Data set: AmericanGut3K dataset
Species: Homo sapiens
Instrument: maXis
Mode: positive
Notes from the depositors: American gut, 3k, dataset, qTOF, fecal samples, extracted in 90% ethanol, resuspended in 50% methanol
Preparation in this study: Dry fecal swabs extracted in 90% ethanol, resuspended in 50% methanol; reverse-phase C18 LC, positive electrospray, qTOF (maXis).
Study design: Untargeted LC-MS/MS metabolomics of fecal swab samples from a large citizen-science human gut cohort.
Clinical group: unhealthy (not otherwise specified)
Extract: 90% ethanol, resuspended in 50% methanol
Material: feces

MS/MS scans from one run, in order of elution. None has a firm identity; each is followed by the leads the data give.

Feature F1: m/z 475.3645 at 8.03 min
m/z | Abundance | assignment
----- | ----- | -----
95.0882 | 23 | 
98.9862 | 49 | 
115.1137 | 25 | 
152.1012 | 40 | 
283.2608 | 57 | C18H35O2+
311.2944 | 1000 | C20H39O2+
312.2985 | 265 | 
313.3012 | 48 | 
327.1682 | 29 | 
409.7544 | 38 | 
460.2569 | 24 | 
464.1763 | 25 | 
473.3110 | 130 | 
473.8081 | 43 | 
-> [M+H]+ of C26H50O7; a weak lead is 2-[2-[2-(2-octadecanoyloxyethoxy)ethoxy]ethoxy]acetic acid, CCCCCCCCCCCCCCCCCC(=O)OCCOCCOCCOCC(=O)O or something close to it. (p = 0.67).
Ranked candidates for C26H50O7 [M+H]+: 2-[2-[2-(2-octadecanoyloxyethoxy)ethoxy]ethoxy]acetic acid, CCCCCCCCCCCCCCCCCC(=O)OCCOCCOCCOCC(=O)O 0.67; something else 0.33

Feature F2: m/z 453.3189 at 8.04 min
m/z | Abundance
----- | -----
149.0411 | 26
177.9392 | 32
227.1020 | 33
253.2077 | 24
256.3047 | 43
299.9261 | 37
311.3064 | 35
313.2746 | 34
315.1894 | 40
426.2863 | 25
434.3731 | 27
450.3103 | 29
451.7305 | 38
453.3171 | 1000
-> Tentative composition C26H45O6+. This scan alone may not settle the call.

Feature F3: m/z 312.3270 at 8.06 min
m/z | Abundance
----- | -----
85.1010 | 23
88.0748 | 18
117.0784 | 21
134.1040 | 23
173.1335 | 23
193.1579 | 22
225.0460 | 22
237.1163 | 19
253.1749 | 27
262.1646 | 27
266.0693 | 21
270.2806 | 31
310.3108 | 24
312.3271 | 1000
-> Tentative composition C20H42NO+. This scan alone may not settle the call.

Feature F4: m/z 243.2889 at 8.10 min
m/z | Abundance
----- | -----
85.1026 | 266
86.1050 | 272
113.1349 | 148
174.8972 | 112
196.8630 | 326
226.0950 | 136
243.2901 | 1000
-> Tentative composition C16H36N+. What was isolated is the M+1 isotope of that ion.

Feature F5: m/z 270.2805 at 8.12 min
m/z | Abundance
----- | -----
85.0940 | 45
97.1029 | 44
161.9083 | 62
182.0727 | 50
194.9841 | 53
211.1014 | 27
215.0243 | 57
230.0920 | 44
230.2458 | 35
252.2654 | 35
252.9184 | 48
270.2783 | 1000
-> The ion is C17H36NO+. This scan alone may not settle the call.

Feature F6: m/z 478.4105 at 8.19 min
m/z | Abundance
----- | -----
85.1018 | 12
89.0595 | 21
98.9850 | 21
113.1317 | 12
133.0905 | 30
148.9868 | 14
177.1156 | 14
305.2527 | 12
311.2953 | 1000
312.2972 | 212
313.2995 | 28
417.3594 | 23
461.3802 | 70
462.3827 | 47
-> The ion is C26H56NO6+. Much of the strong signal is not assigned to this ion.

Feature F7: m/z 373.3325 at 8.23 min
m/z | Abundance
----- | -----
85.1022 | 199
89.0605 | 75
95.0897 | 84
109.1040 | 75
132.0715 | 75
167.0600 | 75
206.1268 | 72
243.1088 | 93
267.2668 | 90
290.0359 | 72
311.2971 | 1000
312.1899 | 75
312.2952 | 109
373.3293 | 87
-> C22H45O4+; most likely C22H44O4 as [M+H]+. No structure assigned.

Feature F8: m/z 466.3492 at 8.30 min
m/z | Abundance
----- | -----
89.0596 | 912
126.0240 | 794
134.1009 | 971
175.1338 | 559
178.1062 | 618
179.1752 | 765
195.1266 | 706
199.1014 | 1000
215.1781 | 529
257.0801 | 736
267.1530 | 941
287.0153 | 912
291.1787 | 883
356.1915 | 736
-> Tentative composition C27H48NO5+. This scan alone may not settle the call.

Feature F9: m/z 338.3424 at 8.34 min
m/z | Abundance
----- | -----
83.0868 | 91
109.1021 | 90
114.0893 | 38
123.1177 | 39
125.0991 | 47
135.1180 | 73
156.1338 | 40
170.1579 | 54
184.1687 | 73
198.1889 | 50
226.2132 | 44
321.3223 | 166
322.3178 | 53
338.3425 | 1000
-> The ion is C22H44NO+. This scan alone may not settle the call.

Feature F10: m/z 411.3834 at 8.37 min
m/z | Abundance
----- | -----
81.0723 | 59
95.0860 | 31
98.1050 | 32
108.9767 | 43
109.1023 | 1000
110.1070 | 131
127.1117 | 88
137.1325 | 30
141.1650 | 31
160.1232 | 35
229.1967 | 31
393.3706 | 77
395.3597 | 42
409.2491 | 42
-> The ion is C26H51O3+. This scan alone may not settle the call.

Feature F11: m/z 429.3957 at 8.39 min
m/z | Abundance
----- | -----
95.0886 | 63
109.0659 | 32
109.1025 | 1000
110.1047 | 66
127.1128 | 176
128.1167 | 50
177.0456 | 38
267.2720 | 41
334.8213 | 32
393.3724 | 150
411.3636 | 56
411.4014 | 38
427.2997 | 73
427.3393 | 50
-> The ion is C26H53O4+. This scan alone may not settle the call.

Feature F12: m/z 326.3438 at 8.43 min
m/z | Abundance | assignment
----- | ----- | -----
163.1413 | 50 | 
183.0944 | 31 | 
183.1447 | 48 | 
207.1038 | 41 | 
221.1232 | 56 | 
280.7094 | 33 | 
283.1357 | 41 | 
284.2543 | 41 | 
284.2945 | 450 | C18H38NO+ loss of C3H6
285.1362 | 44 | 
285.3080 | 39 | 
288.8984 | 52 | 
307.3159 | 44 | 
326.3430 | 1000 | precursor
-> Tentative composition C21H44NO+. This scan alone may not settle the call. (p = 0.89).
Ranked candidates for C21H43NO [M+H]+: N-propan-2-yloctadecanamide, CCCCCCCCCCCCCCCCCC(=O)NC(C)C 0.09; 16-methyl-N-propan-2-ylheptadecanamide, CC(C)CCCCCCCCCCCCCCC(=O)NC(C)C 0.06; something else 0.85

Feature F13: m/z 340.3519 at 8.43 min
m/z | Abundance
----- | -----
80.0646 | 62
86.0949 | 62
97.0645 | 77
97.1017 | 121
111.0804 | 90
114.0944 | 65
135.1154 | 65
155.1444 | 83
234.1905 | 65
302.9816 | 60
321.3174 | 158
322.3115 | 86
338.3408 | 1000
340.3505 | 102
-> By mass alone: 97.1017 C7H13+. Formula: undetermined. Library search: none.

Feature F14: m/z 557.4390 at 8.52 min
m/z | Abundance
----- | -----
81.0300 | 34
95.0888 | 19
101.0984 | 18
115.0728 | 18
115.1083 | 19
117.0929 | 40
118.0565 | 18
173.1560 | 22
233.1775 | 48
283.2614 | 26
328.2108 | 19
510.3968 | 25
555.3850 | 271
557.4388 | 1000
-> Tentative composition C30H62NaO7+. This ion alone may not settle the call.

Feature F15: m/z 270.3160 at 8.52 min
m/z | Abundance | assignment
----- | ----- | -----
85.1016 | 105 | C6H13+
148.0921 | 56 | 
270.3170 | 1000 | precursor
-> The ion is C18H40N+. This scan alone may not settle the call. (p = 0.90)

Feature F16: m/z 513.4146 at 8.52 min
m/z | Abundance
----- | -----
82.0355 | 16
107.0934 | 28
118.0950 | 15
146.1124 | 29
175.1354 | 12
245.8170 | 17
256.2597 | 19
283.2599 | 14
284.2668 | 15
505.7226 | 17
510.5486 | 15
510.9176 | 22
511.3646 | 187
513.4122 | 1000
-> Tentative composition C28H58NaO6+. This ion alone may not settle the call.

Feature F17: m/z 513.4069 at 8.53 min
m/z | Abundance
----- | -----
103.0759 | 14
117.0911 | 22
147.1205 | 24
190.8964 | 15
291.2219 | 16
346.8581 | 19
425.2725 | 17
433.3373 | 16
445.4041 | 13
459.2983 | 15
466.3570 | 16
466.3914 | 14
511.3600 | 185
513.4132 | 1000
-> By mass alone: 117.0911 C6H13O2+, 103.0759 C5H11O2+. Formula: undetermined. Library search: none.

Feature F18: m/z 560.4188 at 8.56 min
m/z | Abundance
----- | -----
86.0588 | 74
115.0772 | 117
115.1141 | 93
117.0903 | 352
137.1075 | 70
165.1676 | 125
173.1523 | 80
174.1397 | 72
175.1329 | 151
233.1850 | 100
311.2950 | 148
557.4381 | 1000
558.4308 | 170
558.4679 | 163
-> By mass alone: 137.1075 C8H13N2+, 86.0588 C4H8NO+. Formula: undetermined. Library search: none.

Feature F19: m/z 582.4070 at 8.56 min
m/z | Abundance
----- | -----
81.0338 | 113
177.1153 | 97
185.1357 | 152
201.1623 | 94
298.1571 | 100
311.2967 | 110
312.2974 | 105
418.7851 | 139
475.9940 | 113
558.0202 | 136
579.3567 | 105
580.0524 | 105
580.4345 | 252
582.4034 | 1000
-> By mass alone: 81.0338 C5H5O+. Formula: undetermined. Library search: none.

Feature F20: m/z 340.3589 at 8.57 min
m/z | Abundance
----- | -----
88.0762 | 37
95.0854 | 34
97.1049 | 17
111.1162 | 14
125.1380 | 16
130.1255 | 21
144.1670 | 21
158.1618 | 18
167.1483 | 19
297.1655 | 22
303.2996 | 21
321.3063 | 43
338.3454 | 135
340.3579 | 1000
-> The ion is C22H46NO+. This scan alone may not settle the call.

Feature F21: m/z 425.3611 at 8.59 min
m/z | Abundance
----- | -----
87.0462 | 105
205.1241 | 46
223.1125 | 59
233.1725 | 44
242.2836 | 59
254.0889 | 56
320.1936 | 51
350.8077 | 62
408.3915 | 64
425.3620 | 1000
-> Tentative composition C26H49O4+. This scan alone may not settle the call.

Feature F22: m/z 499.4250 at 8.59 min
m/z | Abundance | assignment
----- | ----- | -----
98.9880 | 131 | 
160.0754 | 1000 | C10H10NO+
161.0748 | 59 | 
173.1272 | 84 | C8H17N2O2+
177.1053 | 272 | 
179.1892 | 70 | 
223.2173 | 68 | C14H27N2+
242.2149 | 89 | 
284.8203 | 86 | 
302.8293 | 61 | 
496.3737 | 74 | 
497.2741 | 68 | 
497.3822 | 65 | 
499.4216 | 561 | precursor
-> [M+H]+ of C32H54N2O2; probably N-behenoyl-5-hydroxytryptamide, CCCCCCCCCCCCCCCCCCCCCC(=O)NCCc1c[nH]c2ccc(O)cc12 or a near isomer. Likely class: Indoles and derivatives. (p = 0.75).
Ranked candidates for C32H54N2O2 [M+H]+: N-behenoyl-5-hydroxytryptamide, CCCCCCCCCCCCCCCCCCCCCC(=O)NCCc1c[nH]c2ccc(O)cc12 0.43; something else 0.57

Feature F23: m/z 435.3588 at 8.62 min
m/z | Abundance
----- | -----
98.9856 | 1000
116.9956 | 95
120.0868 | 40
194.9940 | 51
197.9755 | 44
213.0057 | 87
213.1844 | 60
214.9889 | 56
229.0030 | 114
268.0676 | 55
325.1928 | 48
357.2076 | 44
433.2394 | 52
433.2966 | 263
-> The ion is C24H52O4P+. This scan alone may not settle the call.

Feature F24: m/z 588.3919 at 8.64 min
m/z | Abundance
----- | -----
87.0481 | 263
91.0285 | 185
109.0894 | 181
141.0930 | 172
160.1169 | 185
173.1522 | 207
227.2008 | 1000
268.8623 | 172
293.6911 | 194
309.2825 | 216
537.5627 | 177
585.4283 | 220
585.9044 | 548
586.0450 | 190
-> By mass alone: 91.0285 C5H3N2+. Formula: undetermined. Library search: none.

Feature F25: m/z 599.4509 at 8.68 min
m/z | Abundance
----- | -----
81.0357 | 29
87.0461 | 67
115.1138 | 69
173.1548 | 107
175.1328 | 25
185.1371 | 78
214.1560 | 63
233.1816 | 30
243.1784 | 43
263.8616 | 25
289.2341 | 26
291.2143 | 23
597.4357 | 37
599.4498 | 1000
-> Tentative composition C34H63O8+. This scan alone may not settle the call.

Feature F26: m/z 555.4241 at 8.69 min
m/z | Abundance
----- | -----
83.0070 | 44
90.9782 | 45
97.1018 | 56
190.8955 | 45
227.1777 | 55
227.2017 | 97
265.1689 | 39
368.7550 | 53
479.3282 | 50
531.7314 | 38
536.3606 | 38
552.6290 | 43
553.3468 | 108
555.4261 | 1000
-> The ion is C30H60NaO7+. This scan alone may not settle the call.

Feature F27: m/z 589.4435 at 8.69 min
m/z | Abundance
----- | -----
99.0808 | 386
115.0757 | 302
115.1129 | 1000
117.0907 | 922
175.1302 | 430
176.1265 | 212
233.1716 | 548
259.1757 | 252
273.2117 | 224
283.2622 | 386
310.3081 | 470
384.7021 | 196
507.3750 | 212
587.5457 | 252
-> Tentative composition C36H61O6+. This scan alone may not settle the call.

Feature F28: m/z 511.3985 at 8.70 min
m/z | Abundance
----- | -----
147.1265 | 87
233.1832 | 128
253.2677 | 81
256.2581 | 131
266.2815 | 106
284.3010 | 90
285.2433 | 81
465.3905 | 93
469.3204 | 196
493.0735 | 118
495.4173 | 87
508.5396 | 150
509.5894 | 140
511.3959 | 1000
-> Tentative composition C28H56NaO6+. This scan alone may not settle the call.

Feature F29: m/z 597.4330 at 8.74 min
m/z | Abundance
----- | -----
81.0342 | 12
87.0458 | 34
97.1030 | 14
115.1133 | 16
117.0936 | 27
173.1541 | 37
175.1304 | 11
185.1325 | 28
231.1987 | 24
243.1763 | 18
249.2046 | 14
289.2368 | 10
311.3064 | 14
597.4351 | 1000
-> Tentative composition C32H62NaO8+. This ion alone may not settle the call.
